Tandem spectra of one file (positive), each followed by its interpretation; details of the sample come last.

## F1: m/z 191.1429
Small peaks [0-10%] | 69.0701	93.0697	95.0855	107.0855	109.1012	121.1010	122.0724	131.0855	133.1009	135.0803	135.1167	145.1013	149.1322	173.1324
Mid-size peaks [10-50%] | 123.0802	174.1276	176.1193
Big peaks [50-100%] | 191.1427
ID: C13H19O+; most likely C13H18O as [M+H]+. No structure assigned. Retention time: 396 s.
Ranked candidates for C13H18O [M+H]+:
- 4-[(E)-but-2-enylidene]-3,5,5-trimethylcyclohex-2-en-1-one, CC=CC=C1C(C)=CC(=O)CC1(C)C (11%)
- other (89%)
Peak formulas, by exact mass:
- m/z 191.1427 C13H19O+ (precursor)
- m/z 176.1193 C12H16O+•
- m/z 173.1324 C13H17+ (H2O lost)
- m/z 149.1322 C11H17+ (C2H2O lost)
- m/z 145.1013 C11H13+ (C2H6O lost)
- m/z 135.1167 C10H15+ (C3H4O lost)
- m/z 135.0803 C9H11O+ (C4H8 lost)
- m/z 133.1009 C10H13+ (C3H6O lost)
- m/z 131.0855 C10H11+ (C3H8O lost)
- m/z 123.0802 C8H11O+ (C5H8 lost)
- m/z 122.0724 C8H10O+•
- m/z 121.1010 C9H13+ (C4H6O lost)
- m/z 109.1012 C8H13+ (C5H6O lost)
- m/z 107.0855 C8H11+ (C5H8O lost)
- m/z 95.0855 C7H11+ (C6H8O lost)
- m/z 93.0697 C7H9+ (C6H10O lost)
- m/z 69.0701 C5H9+

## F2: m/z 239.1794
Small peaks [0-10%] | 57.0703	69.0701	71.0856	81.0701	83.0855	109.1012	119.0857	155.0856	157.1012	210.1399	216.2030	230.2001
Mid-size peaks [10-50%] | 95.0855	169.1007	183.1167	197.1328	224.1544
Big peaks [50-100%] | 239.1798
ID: Ion formula probably C18H23+. Retention time: 397 s.
Peak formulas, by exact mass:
- m/z 239.1798 C18H23+ (precursor)
- m/z 210.1399 C16H18+•
- m/z 197.1328 C15H17+ (C3H6 lost)
- m/z 183.1167 C14H15+ (C4H8 lost)
- m/z 169.1007 C13H13+ (C5H10 lost)
- m/z 157.1012 C12H13+ (C6H10 lost)
- m/z 155.0856 C12H11+ (C6H12 lost)
- m/z 119.0857 C9H11+
- m/z 109.1012 C8H13+
- m/z 95.0855 C7H11+
- m/z 83.0855 C6H11+
- m/z 81.0701 C6H9+
- m/z 71.0856 C5H11+
- m/z 69.0701 C5H9+
- m/z 57.0703 C4H9+

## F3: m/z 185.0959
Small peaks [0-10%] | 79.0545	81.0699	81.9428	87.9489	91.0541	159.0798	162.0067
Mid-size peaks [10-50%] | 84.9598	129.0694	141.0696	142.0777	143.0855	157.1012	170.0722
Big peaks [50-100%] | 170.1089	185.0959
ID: Composition C13H13O+; not identified further. Retention time: 403 s.
Peak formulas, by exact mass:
- m/z 185.0959 C13H13O+ (precursor)
- m/z 170.0722 C12H10O+•
- m/z 159.0798 C11H11O+ (C2H2 lost)
- m/z 157.1012 C12H13+ (CO lost)
- m/z 143.0855 C11H11+ (C2H2O lost)
- m/z 142.0777 C11H10+•
- m/z 141.0696 C11H9+ (C2H4O lost)
- m/z 129.0694 C10H9+ (C3H4O lost)
- m/z 91.0541 C7H7+ (C6H6O lost)
- m/z 81.0699 C6H9+
- m/z 79.0545 C6H7+

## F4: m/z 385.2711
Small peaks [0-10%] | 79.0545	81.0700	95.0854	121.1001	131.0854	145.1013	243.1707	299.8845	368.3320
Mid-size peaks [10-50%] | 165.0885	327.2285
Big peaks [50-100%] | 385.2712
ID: Ion formula probably C23H38NaO3+. Retention time: 406 s.
Ranked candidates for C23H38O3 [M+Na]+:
- Cc1c(C)c2c(c(C)c1O)CCC(C)(CCCCCCCCCCO)O2 (34%)
- other (66%)
Peak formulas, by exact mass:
- m/z 385.2712 C23H38NaO3+ (precursor)
- m/z 327.2285 C20H32NaO2+ (C3H6O lost)
- m/z 243.1707 C15H24NaO+
- m/z 165.0885 C8H14NaO2+
- m/z 145.1013 C11H13+
- m/z 131.0854 C10H11+
- m/z 121.1001 C9H13+
- m/z 95.0854 C7H11+
- m/z 81.0700 C6H9+
- m/z 79.0545 C6H7+

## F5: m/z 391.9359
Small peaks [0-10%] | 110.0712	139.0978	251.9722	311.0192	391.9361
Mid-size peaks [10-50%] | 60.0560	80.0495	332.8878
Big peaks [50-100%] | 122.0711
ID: By mass alone: 139.0978 C6H11N4+, 122.0711 C6H8N3+, 110.0712 C5H8N3+, 80.0495 C5H6N+. Retention time: 408 s.

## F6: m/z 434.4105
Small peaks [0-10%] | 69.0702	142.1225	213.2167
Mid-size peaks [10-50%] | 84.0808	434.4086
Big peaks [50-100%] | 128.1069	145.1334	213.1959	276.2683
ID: Ion formula probably C27H52N3O+. Retention time: 417 s.
Peak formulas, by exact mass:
- m/z 434.4086 C27H52N3O+ (precursor)
- m/z 276.2683 C19H34N+
- m/z 213.1959 C12H25N2O+
- m/z 145.1334 C7H17N2O+
- m/z 142.1225 C8H16NO+
- m/z 128.1069 C7H14NO+
- m/z 84.0808 C5H10N+
- m/z 69.0702 C5H9+

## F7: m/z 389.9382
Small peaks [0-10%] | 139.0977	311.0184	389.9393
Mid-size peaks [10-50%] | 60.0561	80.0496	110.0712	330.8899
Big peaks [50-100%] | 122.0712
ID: By mass alone: 139.0977 C6H11N4+, 122.0712 C6H8N3+, 110.0712 C5H8N3+, 80.0496 C5H6N+. Retention time: 420 s.

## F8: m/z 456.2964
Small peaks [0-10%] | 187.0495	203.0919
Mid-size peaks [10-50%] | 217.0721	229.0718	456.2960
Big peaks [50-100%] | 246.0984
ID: Unknown. Retention time: 422 s.

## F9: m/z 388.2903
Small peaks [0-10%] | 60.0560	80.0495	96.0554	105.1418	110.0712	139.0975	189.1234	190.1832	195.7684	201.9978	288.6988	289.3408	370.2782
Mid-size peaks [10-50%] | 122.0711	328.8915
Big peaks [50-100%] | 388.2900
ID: By mass alone: 139.0975 C6H11N4+, 122.0711 C6H8N3+, 110.0712 C5H8N3+, 80.0495 C5H6N+. Retention time: 438 s.

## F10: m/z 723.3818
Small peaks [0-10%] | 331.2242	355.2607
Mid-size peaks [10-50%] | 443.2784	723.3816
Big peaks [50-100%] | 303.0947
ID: [M+Na]+ of C38H56N2O10; a weak lead is COC(=O)NCC=Cc1nc(CCC=CC(=O)OC2CC3CC(=O)OC(C=CCC(C)C)CC4CCC(C)C(CC(OC)CC(C2)O3)O4)co1 or something close to it. Retention time: 443 s.
Ranked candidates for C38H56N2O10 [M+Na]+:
- COC(=O)NCC=Cc1nc(CCC=CC(=O)OC2CC3CC(=O)OC(C=CCC(C)C)CC4CCC(C)C(CC(OC)CC(C2)O3)O4)co1 (38%)
- COC(=O)NCC=Cc1nc(CCC=CC(=O)OC2CC3CC(=O)OCC(C=CCC(C)C)CC4CCCC(CC(OC)CC(C2)O3)O4)co1 (14%)
- CCC(C)C=CC1CC2CCC(C)C(CC(OC)CC3CC(OC(=O)C=CCCc4coc(C=CCNC(=O)OC)n4)CC(CC(=O)O1)O3)O2 (7%)
- other (41%)
Peak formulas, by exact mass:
- m/z 723.3816 C38H56N2NaO10+ (precursor)
- m/z 443.2784 C27H39O5+
- m/z 355.2607 C22H36NaO2+
- m/z 331.2242 C19H32NaO3+
- m/z 303.0947 C13H16N2NaO5+

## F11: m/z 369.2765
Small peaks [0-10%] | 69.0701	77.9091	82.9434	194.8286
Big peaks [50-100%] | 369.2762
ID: Composition C23H38NaO2+; not identified further. This ion alone may not settle the call. Retention time: 448 s.

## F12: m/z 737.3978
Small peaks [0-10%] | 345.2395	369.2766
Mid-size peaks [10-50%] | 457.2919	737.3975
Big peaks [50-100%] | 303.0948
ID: Formula candidates: C39H58N2NaO10+, score 0.34. Retention time: 458 s.

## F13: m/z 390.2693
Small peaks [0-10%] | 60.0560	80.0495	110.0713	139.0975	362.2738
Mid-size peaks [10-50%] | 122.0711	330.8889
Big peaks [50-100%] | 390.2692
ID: By mass alone: 139.0975 C6H11N4+, 122.0711 C6H8N3+, 110.0713 C5H8N3+, 80.0495 C5H6N+. Retention time: 465 s.

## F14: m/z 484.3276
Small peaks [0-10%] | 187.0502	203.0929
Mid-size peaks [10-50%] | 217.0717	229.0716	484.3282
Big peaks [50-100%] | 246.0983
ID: Unknown. Retention time: 465 s.

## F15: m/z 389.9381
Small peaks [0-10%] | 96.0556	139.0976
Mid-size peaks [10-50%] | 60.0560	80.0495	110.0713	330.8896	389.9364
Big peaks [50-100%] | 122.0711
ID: By mass alone: 139.0976 C6H11N4+, 122.0711 C6H8N3+, 110.0713 C5H8N3+, 80.0495 C5H6N+. Retention time: 466 s.

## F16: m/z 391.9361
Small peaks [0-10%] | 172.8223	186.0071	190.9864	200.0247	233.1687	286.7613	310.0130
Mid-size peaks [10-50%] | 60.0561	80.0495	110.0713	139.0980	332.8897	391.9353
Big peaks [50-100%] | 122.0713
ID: By mass alone: 139.0980 C6H11N4+, 122.0713 C6H8N3+, 110.0713 C5H8N3+, 80.0495 C5H6N+. Retention time: 468 s.

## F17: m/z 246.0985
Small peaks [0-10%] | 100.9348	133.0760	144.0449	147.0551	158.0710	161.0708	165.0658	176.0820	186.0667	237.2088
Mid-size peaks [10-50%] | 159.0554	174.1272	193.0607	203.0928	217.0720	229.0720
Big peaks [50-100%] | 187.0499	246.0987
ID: [M+H]+ of C11H11N5O2; a weak lead is N=C1NC(=O)C(=C2CCNC(=O)c3[nH]ccc32)N1 or something close to it. Retention time: 490 s.
Ranked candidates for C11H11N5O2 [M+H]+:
- N=C1NC(=O)C(=C2CCNC(=O)c3[nH]ccc32)N1 (35%)
- NC1=NC(=C2CNC(=O)c3[nH]ccc3C2)C(=O)N1 (6%)
- other (59%)
Peak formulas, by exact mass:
- m/z 246.0987 C11H12N5O2+ (precursor)
- m/z 229.0720 C11H9N4O2+ (NH3 lost)
- m/z 217.0720 C10H9N4O2+ (CH3N lost)
- m/z 203.0928 C10H11N4O+ (HNCO lost)
- m/z 187.0499 C10H7N2O2+ (CH5N3 lost)
- m/z 186.0667 C10H8N3O+ (CH4N2O lost)
- m/z 176.0820 C9H10N3O+ (C2H2N2O lost)
- m/z 165.0658 C8H9N2O2+ (C3H3N3 lost)
- m/z 161.0708 C9H9N2O+ (C2H3N3O lost)
- m/z 159.0554 C9H7N2O+ (C2H5N3O lost)
- m/z 158.0710 C9H8N3+ (C2H4N2O2 lost)
- m/z 147.0551 C8H7N2O+ (C3H5N3O lost)
- m/z 144.0449 C9H6NO+
- m/z 133.0760 C8H9N2+

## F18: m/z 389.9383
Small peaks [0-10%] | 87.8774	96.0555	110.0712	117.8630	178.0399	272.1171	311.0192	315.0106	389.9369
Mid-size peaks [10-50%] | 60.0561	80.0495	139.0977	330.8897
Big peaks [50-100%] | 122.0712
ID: By mass alone: 139.0977 C6H11N4+, 122.0712 C6H8N3+, 110.0712 C5H8N3+, 80.0495 C5H6N+. Retention time: 511 s.

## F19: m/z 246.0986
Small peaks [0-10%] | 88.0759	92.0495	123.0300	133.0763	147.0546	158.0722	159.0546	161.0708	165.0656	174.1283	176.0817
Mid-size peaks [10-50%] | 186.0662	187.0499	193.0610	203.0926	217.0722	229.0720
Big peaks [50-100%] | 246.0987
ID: [M+H]+ of C11H11N5O2; a weak lead is N=C1NC(=O)C(=C2CCNC(=O)c3[nH]ccc32)N1 or something close to it. Retention time: 512 s.
Ranked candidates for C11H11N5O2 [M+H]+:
- N=C1NC(=O)C(=C2CCNC(=O)c3[nH]ccc32)N1 (35%)
- NC1=NC(=C2CNC(=O)c3[nH]ccc3C2)C(=O)N1 (6%)
- other (59%)
Peak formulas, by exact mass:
- m/z 246.0987 C11H12N5O2+ (precursor)
- m/z 229.0720 C11H9N4O2+ (NH3 lost)
- m/z 217.0722 C10H9N4O2+ (CH3N lost)
- m/z 203.0926 C10H11N4O+ (HNCO lost)
- m/z 187.0499 C10H7N2O2+ (CH5N3 lost)
- m/z 186.0662 C10H8N3O+ (CH4N2O lost)
- m/z 176.0817 C9H10N3O+ (C2H2N2O lost)
- m/z 165.0656 C8H9N2O2+ (C3H3N3 lost)
- m/z 161.0708 C9H9N2O+ (C2H3N3O lost)
- m/z 159.0546 C9H7N2O+ (C2H5N3O lost)
- m/z 147.0546 C8H7N2O+ (C3H5N3O lost)
- m/z 133.0763 C8H9N2+
- m/z 123.0300 C4H3N4O+
- m/z 92.0495 C6H6N+

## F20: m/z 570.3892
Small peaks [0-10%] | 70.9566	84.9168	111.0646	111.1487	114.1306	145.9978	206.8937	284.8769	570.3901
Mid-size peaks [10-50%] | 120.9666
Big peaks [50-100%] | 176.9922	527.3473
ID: Tentatively the lipid LPE O-24:2 (C29H58NO6P, [M+Na]+). Retention time: 513 s.
Peak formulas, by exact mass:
- m/z 570.3901 C29H58NNaO6P+ (precursor)
- m/z 527.3473 C27H53NaO6P+ (C2H5N lost)
- m/z 176.9922 C3H7NaO5P+
- m/z 145.9978 C2H6NNaO3P+

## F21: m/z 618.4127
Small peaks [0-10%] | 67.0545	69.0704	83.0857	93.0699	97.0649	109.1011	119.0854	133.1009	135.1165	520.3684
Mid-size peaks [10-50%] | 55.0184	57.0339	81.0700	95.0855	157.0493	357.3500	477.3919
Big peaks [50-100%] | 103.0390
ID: By mass alone: 157.0493 C7H9O4+, 135.1165 C10H15+, 133.1009 C10H13+, 119.0854 C9H11+, 109.1011 C8H13+, 103.0390 C4H7O3+, 95.0855 C7H11+, 93.0699 C7H9+, 83.0857 C6H11+, 81.0700 C6H9+, 67.0545 C5H7+, 57.0339 C3H5O+. Formula candidates: C32H61NO8P+, score 0.47. Retention time: 540 s.

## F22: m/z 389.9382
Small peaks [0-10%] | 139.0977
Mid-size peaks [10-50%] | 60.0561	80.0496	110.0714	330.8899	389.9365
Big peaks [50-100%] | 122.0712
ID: By mass alone: 139.0977 C6H11N4+, 122.0712 C6H8N3+, 110.0714 C5H8N3+, 80.0496 C5H6N+. Retention time: 706 s.

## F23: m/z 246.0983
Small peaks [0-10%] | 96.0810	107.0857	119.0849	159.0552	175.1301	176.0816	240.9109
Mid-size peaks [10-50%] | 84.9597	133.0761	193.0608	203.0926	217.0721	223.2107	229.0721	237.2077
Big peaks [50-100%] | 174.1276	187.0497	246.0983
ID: C11H12N5O2+; most likely C11H11N5O2 as [M+H]+. No structure assigned. Retention time: 717 s.
Ranked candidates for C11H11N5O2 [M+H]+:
- N=C1NC(=O)C(=C2CCNC(=O)c3[nH]ccc32)N1 (22%)
- NC1=NC(=C2CNC(=O)c3[nH]ccc3C2)C(=O)N1 (4%)
- other (74%)
Peak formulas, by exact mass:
- m/z 246.0983 C11H12N5O2+ (precursor)
- m/z 229.0721 C11H9N4O2+ (NH3 lost)
- m/z 217.0721 C10H9N4O2+ (CH3N lost)
- m/z 203.0926 C10H11N4O+ (HNCO lost)
- m/z 187.0497 C10H7N2O2+ (CH5N3 lost)
- m/z 176.0816 C9H10N3O+ (C2H2N2O lost)
- m/z 159.0552 C9H7N2O+ (C2H5N3O lost)
- m/z 133.0761 C8H9N2+
- m/z 107.0857 C8H11+

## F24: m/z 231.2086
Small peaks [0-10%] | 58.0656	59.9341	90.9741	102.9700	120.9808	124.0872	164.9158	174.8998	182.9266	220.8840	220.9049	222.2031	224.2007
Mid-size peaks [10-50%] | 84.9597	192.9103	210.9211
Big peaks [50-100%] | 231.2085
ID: By mass alone: 58.0656 C3H8N+. Retention time: 717 s.

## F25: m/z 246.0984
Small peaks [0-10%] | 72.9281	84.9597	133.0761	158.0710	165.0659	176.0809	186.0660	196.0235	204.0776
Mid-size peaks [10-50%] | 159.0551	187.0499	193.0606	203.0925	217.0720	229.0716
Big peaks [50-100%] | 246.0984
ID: [M+H]+ of C11H11N5O2; a weak lead is N=C1NC(=O)C(=C2CCNC(=O)c3[nH]ccc32)N1 or something close to it. Retention time: 739 s.
Ranked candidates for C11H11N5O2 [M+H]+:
- N=C1NC(=O)C(=C2CCNC(=O)c3[nH]ccc32)N1 (35%)
- NC1=NC(=C2CNC(=O)c3[nH]ccc3C2)C(=O)N1 (6%)
- other (59%)
Peak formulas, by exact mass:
- m/z 246.0984 C11H12N5O2+ (precursor)
- m/z 229.0716 C11H9N4O2+ (NH3 lost)
- m/z 217.0720 C10H9N4O2+ (CH3N lost)
- m/z 203.0925 C10H11N4O+ (HNCO lost)
- m/z 187.0499 C10H7N2O2+ (CH5N3 lost)
- m/z 186.0660 C10H8N3O+ (CH4N2O lost)
- m/z 176.0809 C9H10N3O+ (C2H2N2O lost)
- m/z 165.0659 C8H9N2O2+ (C3H3N3 lost)
- m/z 159.0551 C9H7N2O+ (C2H5N3O lost)
- m/z 158.0710 C9H8N3+ (C2H4N2O2 lost)
- m/z 133.0761 C8H9N2+

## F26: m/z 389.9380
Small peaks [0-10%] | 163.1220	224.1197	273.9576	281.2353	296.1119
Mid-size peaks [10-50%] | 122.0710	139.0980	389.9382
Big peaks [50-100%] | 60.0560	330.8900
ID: By mass alone: 139.0980 C6H11N4+, 122.0710 C6H8N3+. Retention time: 750 s.

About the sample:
Source given for the study: environmental samples
MS platform: Q Exactive
Run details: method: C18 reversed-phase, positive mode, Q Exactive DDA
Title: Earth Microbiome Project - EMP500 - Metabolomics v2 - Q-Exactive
